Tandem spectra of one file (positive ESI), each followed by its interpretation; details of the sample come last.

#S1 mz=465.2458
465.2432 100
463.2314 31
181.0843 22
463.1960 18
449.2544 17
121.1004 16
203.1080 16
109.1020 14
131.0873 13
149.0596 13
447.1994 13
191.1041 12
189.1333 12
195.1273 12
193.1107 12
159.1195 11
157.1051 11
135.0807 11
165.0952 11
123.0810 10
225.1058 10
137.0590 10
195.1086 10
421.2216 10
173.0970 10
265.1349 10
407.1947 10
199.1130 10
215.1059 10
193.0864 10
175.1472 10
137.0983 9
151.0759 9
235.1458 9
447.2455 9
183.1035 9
Ion formula probably C23H38NaO8+. A better scan would help confirm this. Eluted at 215 s.

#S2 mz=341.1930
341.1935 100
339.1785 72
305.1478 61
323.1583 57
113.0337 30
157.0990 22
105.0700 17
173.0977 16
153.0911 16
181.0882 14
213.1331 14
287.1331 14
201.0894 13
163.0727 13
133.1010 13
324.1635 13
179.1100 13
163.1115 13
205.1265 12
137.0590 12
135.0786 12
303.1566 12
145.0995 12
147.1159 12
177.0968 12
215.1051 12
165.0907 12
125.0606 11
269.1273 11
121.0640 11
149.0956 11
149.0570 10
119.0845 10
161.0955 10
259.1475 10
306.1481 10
Ion formula probably C16H30NaO6+. This ion alone may not settle the call. Eluted at 192 s.

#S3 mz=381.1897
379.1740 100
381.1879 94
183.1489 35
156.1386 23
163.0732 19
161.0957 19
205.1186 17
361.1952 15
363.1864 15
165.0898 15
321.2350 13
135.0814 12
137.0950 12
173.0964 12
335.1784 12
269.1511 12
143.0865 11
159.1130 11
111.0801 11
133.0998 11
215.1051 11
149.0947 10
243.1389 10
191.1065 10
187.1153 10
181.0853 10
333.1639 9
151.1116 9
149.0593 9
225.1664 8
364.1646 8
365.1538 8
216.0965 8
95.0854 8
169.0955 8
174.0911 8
Fragments with one fitting formula: 156.1386 C9H18NO+, 151.1116 C10H15O+, 95.0854 C7H11+. Eluted at 214 s.

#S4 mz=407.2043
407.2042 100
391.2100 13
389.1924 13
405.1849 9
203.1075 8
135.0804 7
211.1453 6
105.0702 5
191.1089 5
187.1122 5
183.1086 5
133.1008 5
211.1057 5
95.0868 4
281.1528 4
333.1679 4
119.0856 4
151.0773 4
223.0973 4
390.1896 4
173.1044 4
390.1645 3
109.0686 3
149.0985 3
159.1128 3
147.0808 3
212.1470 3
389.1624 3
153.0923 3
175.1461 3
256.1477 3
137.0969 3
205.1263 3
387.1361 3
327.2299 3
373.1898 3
Ion formula probably C20H32NaO7+. Eluted at 205 s.

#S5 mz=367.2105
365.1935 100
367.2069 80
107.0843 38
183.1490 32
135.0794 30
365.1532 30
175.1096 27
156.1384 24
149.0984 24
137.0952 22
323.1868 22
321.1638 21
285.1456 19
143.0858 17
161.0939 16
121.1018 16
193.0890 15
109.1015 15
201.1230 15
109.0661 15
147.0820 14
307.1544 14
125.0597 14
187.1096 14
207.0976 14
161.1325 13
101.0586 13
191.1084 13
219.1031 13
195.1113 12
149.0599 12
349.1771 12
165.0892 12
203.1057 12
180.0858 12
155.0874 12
Fragments with one fitting formula: 161.1325 C12H17+, 156.1384 C9H18NO+, 143.0858 C11H11+, 125.0597 C7H9O2+, 121.1018 C9H13+, 109.1015 C8H13+. Eluted at 213 s.

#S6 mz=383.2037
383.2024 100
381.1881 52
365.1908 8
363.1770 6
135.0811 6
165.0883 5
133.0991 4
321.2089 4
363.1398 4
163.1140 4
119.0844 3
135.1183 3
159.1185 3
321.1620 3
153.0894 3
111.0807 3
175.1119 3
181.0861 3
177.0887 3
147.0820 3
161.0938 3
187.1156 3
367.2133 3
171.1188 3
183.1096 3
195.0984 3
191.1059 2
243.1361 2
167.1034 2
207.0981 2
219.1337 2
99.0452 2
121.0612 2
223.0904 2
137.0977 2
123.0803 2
Fragments with one fitting formula: 135.0811 C9H11O+, 111.0807 C7H11O+. Eluted at 200 s.

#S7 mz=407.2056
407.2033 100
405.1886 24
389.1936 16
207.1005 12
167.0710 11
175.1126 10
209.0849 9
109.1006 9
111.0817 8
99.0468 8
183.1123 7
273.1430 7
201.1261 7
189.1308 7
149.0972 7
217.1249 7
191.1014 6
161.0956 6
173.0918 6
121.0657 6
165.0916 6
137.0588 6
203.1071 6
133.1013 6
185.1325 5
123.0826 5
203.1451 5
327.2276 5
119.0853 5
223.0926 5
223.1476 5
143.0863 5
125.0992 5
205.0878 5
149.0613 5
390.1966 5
Fragments with one fitting formula: 173.0918 C7H13N2O3+, 167.0710 C9H11O3+, 165.0916 C10H13O2+, 133.1013 C10H13+, 119.0853 C9H11+, 109.1006 C8H13+. Eluted at 215 s.

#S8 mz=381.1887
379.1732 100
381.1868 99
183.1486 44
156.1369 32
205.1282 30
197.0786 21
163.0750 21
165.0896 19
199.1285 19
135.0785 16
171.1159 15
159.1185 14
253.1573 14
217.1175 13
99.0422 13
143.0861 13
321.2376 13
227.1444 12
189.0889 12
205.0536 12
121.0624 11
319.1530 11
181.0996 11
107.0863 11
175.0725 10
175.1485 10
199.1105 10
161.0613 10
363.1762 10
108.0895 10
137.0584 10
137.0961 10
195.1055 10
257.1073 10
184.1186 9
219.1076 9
Fragments with one fitting formula: 171.1159 C13H15+, 143.0861 C11H11+, 137.0961 C9H13O+, 107.0863 C8H11+. Eluted at 213 s.

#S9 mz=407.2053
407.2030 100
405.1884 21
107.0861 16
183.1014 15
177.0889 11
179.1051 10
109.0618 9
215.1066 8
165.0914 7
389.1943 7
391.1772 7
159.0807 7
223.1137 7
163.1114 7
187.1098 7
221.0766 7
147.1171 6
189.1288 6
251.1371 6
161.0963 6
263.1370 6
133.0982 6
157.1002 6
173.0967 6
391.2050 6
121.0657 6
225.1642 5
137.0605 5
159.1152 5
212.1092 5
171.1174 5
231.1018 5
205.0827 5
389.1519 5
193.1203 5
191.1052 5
Neutral losses: H2O to 389.1943. Fragments with one fitting formula: 171.1174 C13H15+, 165.0914 C10H13O2+, 157.1002 C12H13+, 147.1171 C11H15+, 107.0861 C8H11+. Eluted at 214 s.

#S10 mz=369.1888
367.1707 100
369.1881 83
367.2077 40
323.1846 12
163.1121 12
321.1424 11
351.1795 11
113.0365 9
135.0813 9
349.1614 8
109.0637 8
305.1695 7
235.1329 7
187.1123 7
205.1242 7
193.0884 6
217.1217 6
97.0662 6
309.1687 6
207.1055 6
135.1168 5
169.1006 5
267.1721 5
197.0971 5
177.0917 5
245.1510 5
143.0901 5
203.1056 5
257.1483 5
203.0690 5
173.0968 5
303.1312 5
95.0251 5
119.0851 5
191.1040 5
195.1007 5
Ion formula probably C17H30NaO7+. This ion alone may not settle the call. Eluted at 198 s.

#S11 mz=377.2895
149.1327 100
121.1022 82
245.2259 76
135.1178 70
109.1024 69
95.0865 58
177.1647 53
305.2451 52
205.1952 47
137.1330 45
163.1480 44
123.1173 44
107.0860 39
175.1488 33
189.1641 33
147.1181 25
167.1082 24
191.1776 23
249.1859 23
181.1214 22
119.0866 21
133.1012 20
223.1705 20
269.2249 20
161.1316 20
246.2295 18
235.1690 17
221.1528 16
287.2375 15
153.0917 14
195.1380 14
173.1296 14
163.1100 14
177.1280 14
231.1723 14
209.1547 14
Ion formula probably C20H41O6+. This ion alone may not settle the call. Eluted at 216 s.

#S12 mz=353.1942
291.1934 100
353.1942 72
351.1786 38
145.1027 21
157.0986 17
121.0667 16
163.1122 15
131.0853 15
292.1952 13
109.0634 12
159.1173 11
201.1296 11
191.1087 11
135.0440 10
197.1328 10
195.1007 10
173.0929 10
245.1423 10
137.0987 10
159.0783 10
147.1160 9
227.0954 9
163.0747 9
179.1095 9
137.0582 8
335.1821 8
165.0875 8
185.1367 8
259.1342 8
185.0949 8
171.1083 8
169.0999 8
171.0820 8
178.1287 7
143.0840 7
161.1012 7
Ion formula probably C17H30NaO6+. A better scan would help confirm this. Eluted at 206 s.
Annotated peaks: m/z 131.0853 C10H11+; m/z 135.0440 C8H7O2+; m/z 137.0582 C6H10NaO2+; m/z 147.1160 C11H15+; m/z 159.0783 C9H12NaO+; m/z 159.1173 C12H15+; m/z 163.0747 C10H11O2+; m/z 163.1122 C11H15O+; m/z 165.0875 C8H14NaO2+; m/z 173.0929 C10H14NaO+; m/z 195.1007 C11H15O3+; m/z 197.1328 C15H17+; m/z 291.1934 C16H28NaO3+ (CH2O3 lost); m/z 335.1821 C17H28NaO5+ (H2O lost); m/z 353.1942 C17H30NaO6+ precursor

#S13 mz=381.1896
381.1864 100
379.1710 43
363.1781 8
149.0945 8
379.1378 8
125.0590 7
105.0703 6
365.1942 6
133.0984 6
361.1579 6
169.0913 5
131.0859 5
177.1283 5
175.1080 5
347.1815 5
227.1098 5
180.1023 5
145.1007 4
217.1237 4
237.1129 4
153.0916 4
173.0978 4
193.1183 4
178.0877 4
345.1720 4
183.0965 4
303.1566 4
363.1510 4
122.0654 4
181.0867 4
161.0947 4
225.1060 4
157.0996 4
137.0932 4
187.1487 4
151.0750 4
Neutral losses: H2O to 363.1781. Fragments with one fitting formula: 153.0916 C9H13O2+, 145.1007 C11H13+, 131.0859 C10H11+, 105.0703 C8H9+. Eluted at 205 s.

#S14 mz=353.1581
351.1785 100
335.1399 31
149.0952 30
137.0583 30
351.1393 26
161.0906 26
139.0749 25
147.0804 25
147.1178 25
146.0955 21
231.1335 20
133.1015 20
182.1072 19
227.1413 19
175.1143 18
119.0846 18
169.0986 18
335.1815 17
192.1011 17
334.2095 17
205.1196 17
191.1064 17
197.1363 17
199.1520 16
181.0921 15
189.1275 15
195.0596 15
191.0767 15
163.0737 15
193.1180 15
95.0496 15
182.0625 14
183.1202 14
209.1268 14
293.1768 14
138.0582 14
Neutral losses: C6H10O5 to 191.1064. Fragments with one fitting formula: 146.0955 C10H12N+, 133.1015 C10H13+, 95.0496 C6H7O+. Eluted at 199 s.

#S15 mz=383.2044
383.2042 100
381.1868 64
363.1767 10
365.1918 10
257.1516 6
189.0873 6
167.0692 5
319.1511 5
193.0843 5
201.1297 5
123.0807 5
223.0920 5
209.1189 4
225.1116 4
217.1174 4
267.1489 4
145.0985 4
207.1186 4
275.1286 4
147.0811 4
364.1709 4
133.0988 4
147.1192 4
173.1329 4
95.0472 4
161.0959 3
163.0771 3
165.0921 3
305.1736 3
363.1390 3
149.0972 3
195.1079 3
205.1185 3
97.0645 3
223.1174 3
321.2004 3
Ranked ion formulas (unconfirmed): C18H32NaO7+ 0.35. Fragments with one fitting formula: 173.1329 C13H17+, 123.0807 C8H11O+. Eluted at 202 s.

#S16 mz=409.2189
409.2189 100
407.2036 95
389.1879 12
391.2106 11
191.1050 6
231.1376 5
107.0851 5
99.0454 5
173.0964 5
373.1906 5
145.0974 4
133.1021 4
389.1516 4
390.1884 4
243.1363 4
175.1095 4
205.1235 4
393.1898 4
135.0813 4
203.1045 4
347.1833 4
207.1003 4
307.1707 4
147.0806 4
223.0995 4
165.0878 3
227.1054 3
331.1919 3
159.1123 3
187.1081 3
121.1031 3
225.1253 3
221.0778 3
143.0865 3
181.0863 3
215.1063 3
Ion formula probably C20H34NaO7+. Eluted at 203 s.

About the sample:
Sample origin: Atta texana
MS platform: maXis
Study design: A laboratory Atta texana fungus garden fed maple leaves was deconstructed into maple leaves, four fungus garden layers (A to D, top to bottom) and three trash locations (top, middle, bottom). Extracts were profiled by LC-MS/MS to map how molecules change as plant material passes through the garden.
Extract: dichloromethane-methanol (2:1)
Setting: fungus garden layer C
Method: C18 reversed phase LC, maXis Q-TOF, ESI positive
Material: fungus garden
Dataset: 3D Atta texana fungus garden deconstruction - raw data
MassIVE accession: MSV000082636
